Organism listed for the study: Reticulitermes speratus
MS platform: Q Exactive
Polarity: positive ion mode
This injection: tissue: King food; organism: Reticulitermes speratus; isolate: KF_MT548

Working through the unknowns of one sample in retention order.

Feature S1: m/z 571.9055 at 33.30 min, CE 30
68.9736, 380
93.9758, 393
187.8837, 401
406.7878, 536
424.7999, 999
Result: Likely inorganic or metal-containing ion.

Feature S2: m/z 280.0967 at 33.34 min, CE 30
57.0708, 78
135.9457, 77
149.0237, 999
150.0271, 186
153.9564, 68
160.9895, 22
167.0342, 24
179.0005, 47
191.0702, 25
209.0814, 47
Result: Ranked ion formulas (unconfirmed): C17H14NO3+ (32% of fragment height). Top candidate: [M+H]+ of C17H13NO3. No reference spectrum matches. The spectrum may be mixed.

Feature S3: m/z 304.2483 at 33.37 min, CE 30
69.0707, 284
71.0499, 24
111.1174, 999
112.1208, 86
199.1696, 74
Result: [M+NH4]+ of C16H30O4, probably 2,2,4-Trimethyl-1,3-pentadienol diisobutyrate, CC(C)C(=O)OCC(C)(C)C(OC(=O)C(C)C)C(C)C. Likely class: Carboxylic acids and derivatives.
Candidates for C16H30O4 [M+NH4]+, with the chance of each: 2,2,4-Trimethyl-1,3-pentadienol diisobutyrate, CC(C)C(=O)OCC(C)(C)C(OC(=O)C(C)C)C(C)C (0.87); (3-butanoyloxy-2,2,4-trimethylpentyl) butanoate, CCCC(=O)OCC(C)(C)C(OC(=O)CCC)C(C)C (0.04); none of these (0.09)
Assigned peaks: 69.0707 C5H9+; 111.1174 C8H15+; 199.1696 C12H23O2+
